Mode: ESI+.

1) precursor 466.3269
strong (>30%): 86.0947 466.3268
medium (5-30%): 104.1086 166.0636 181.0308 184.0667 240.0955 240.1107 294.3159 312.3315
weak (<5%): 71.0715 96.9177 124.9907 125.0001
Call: Tentative composition C23H49NO6P+. It comes off at 2.9 min.

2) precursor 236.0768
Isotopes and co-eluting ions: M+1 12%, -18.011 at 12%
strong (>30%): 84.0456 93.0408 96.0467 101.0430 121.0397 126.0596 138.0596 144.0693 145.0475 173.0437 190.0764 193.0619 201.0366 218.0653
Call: Tentative composition C9H10N5O3+. This scan alone may not settle the call. It comes off at 2.9 min.

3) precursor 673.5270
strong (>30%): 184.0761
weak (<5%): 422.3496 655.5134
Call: C37H74N2O6P+; most likely C37H73N2O6P as [M+H]+. No structure assigned. Class: Sphingolipids. It comes off at 2.9 min.
Annotated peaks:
  184.0761: C12H10NO+
  655.5134: C37H72N2O5P+

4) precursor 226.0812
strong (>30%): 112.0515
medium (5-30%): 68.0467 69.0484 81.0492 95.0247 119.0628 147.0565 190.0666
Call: Tentatively Ancitabine, N=c1ccn2c(n1)OC1C(O)C(CO)OC12 (C9H11N3O4, [M+H]+). It comes off at 2.9 min.
Chance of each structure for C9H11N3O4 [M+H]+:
  Ancitabine, N=c1ccn2c(n1)OC1C(O)C(CO)OC12, p=57%
  3'-deoxy-3',4'-didehydro-cytidine, Nc1ccn(C2OC(CO)=CC2O)c(=O)n1, p=8%
  N=c1ccn2c(n1)OCC1C(O)C(O)OC12, p=8%
  N=c1ccn2c(n1)OC1C(CO)C(O)OC12, p=7%
  not listed, p=20%
Annotated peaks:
  95.0247: C4H3N2O+
  147.0565: C8H7N2O+

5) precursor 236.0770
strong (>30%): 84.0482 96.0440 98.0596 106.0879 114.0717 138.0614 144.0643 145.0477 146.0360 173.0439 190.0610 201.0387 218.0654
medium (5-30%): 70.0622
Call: Tentative composition C9H10N5O3+. This scan alone may not settle the call. It comes off at 2.9 min.

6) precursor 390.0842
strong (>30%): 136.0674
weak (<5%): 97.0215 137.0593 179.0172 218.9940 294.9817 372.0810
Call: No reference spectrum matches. Tentative formulas, best first: C16H16ClF3N3O3+, score 0.09. It comes off at 2.9 min.

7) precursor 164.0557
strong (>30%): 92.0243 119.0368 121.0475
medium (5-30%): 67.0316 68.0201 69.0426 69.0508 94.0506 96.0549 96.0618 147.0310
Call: Tentative composition C6H6N5O+. This scan alone may not settle the call. Some main peaks are unassigned, so the spectrum may be mixed. It comes off at 3.0 min.

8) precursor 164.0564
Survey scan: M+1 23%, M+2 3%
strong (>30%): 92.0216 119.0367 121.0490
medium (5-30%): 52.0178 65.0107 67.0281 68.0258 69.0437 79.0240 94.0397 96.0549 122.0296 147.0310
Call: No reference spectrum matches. No confident formula. Neutral losses: NH3 to 147.0310. Fragments with one fitting formula: 69.0437 C3H5N2+, 67.0281 C3H3N2+. It comes off at 3.0 min.

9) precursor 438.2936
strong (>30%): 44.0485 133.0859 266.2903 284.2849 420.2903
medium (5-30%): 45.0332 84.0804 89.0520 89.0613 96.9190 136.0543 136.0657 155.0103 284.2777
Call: Tentative composition C21H45NO6P+. This scan alone may not settle the call. It comes off at 3.0 min.

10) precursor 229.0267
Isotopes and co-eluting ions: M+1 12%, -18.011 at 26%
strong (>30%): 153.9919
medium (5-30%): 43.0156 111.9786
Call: Composition C8H9N2O4S+; not identified further. This scan alone may not settle the call. Some main peaks are unassigned, so the spectrum may be mixed. It comes off at 2.9 min.

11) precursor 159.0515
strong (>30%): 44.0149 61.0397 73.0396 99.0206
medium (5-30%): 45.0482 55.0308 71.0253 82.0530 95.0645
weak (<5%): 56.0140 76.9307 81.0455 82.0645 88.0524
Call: [M+H]+ of C4H6N4O3, probably Allantoin, NC(=O)NC1N=C(O)N=C1O. Class: Azoles. It comes off at 3.0 min.
Chance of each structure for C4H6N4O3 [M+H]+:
  Allantoin, NC(=O)NC1N=C(O)N=C1O, p=75%
  5-diazenyl-6-hydroxy-1,3-diazinane-2,4-dione, N=NC1C(=O)NC(=O)NC1O, p=6%
  (5-hydroxy-2-oxo-1H-imidazol-3-yl)urea, NC(=O)Nn1cc(O)[nH]c1=O, p=6%
  not listed, p=13%
Annotated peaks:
  56.0140: C2H2NO+
  71.0253: C2H3N2O+
  73.0396: C2H5N2O+

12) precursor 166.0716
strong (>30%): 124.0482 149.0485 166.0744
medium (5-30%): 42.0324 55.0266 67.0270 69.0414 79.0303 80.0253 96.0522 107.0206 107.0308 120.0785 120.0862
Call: Tentatively 7-MeG, Cn1cnc2nc(N)nc(O)c21 (C6H7N5O, [M+H]+). Some main peaks are unassigned, so the spectrum may be mixed. It comes off at 3.0 min.

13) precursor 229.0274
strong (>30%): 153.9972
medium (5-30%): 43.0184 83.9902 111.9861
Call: C8H9N2O4S+; most likely C8H8N2O4S as [M+H]+. No structure assigned. It comes off at 2.9 min.

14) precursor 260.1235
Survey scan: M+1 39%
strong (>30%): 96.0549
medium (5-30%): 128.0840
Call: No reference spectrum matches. No confident formula. It comes off at 2.9 min.

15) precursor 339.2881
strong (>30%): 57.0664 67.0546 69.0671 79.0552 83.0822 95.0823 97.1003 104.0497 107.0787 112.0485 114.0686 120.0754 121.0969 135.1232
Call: Tentative composition C21H39O3+. Possibly formed in the source. Some main peaks are unassigned, so the spectrum may be mixed. It comes off at 2.9 min.

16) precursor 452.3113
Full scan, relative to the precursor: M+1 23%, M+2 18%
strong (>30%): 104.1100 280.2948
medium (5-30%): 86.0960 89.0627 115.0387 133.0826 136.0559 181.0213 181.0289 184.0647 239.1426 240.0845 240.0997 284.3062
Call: Tentative composition C22H47NO6P+. It comes off at 3.0 min.

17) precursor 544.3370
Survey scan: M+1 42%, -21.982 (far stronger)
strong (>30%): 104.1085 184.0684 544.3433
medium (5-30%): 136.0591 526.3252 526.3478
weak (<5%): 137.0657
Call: Composition C28H51NO7P+; not identified further. This scan alone may not settle the call. It comes off at 3.0 min.

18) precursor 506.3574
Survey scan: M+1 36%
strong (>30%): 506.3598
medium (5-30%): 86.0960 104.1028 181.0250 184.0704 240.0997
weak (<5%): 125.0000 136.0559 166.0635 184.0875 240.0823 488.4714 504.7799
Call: Composition C26H53NO6P+; not identified further. It comes off at 2.9 min.

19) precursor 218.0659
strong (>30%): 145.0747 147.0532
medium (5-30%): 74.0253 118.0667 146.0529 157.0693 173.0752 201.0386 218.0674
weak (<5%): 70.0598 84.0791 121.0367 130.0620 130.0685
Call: Tentative composition C9H8N5O2+. Another ion of the same compound would help confirm this. Some main peaks are unassigned, so the spectrum may be mixed. It comes off at 3.0 min.

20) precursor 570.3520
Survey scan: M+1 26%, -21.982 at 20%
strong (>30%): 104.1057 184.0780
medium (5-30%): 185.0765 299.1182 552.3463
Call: Composition C30H53NO7P+; not identified further. Some main peaks are unassigned, so the spectrum may be mixed. It comes off at 3.0 min.

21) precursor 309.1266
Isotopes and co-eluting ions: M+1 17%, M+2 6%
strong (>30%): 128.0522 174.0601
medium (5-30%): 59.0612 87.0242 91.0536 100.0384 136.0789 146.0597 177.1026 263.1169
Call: [M+H]+ of C15H20N2O3S, probably benzylpenilloic acid, CC1(C)SC(CNC(=O)Cc2ccccc2)NC1C(=O)O. Class: Carboxylic acids and derivatives. It comes off at 3.0 min.
Chance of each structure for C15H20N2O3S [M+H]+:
  benzylpenilloic acid, CC1(C)SC(CNC(=O)Cc2ccccc2)NC1C(=O)O, p=78%
  not listed, p=22%
Annotated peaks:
  59.0612: C2H7N2+
  91.0536: C7H7+ benzyl/tropylium
  100.0384: C4H6NO2+
  128.0522: C6H10NS+
  136.0789: C5H14NOS+
  146.0597: C9H8NO+
  177.1026: C10H13N2O+

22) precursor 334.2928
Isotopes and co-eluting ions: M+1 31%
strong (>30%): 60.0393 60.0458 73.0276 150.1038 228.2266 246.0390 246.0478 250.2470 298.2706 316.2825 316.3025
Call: Tentative composition C18H40NO4+. This scan alone may not settle the call. It comes off at 3.0 min.

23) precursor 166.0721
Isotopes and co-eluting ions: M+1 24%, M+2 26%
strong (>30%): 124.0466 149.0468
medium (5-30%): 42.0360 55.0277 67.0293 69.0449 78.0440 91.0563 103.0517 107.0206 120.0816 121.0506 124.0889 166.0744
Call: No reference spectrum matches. No confident formula. Neutral losses: NH3 to 149.0468, CH3NO to 121.0506. Fragments with one fitting formula: 69.0449 C3H5N2+, 67.0293 C3H3N2+, 55.0277 C2H3N2+. It comes off at 3.0 min.

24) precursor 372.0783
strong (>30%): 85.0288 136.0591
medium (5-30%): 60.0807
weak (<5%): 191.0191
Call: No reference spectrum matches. No confident formula. Fragments with one fitting formula: 85.0288 C4H5O2+, 60.0807 C3H10N+. The spectrum may be mixed. It comes off at 2.9 min.

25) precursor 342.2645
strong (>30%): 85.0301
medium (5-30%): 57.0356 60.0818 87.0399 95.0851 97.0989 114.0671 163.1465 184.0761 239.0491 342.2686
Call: Tentative composition C19H36NO4+. This scan alone may not settle the call. Some main peaks are unassigned, so the spectrum may be mixed. It comes off at 2.9 min.

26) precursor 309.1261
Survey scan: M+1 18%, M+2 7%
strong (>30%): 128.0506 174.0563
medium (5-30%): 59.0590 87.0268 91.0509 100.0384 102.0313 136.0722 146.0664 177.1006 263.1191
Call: [M+H]+ of C15H20N2O3S, probably benzylpenilloic acid, CC1(C)SC(CNC(=O)Cc2ccccc2)NC1C(=O)O. Class: Carboxylic acids and derivatives. It comes off at 3.0 min.
Chance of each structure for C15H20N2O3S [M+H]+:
  benzylpenilloic acid, CC1(C)SC(CNC(=O)Cc2ccccc2)NC1C(=O)O, p=77%
  not listed, p=23%
Annotated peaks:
  59.0590: C2H7N2+
  87.0268: C4H7S+
  91.0509: C2H7N2O2+
  100.0384: C4H6NO2+
  128.0506: C9H6N+
  177.1006: C10H13N2O+
  263.1191: C14H19N2OS+

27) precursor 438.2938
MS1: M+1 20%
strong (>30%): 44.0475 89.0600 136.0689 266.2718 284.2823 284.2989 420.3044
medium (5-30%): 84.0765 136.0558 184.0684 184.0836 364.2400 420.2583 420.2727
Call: Composition C21H45NO6P+; not identified further. This scan alone may not settle the call. It comes off at 3.0 min.

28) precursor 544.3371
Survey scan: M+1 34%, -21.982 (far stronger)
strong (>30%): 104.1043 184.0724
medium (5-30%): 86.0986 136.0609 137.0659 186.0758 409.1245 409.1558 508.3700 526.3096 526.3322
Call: Composition C28H51NO7P+; not identified further. This scan alone may not settle the call. It comes off at 2.9 min.
Annotated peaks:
  136.0609: C4H10NO4+
  184.0724: C5H15NO4P+
  526.3322: C28H49NO6P+

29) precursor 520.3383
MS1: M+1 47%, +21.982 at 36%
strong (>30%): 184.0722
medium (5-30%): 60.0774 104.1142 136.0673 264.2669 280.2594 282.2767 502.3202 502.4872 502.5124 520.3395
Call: C26H51NO7P+; most likely C26H50NO7P as [M+H]+. No structure assigned. Class: Glycerophospholipids. It comes off at 3.0 min.
Annotated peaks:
  184.0722: C5H15NO4P+
  264.2669: C18H34N+
  282.2767: C18H36NO+
  520.3395: C26H51NO7P+ precursor

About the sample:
Source: Homo sapiens
Acquired on: ABI Sciex 6600 TripleTOF
Material: Cultured cells
Strain: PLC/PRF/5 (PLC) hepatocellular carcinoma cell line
Genotype: circLARP2 knockout
Run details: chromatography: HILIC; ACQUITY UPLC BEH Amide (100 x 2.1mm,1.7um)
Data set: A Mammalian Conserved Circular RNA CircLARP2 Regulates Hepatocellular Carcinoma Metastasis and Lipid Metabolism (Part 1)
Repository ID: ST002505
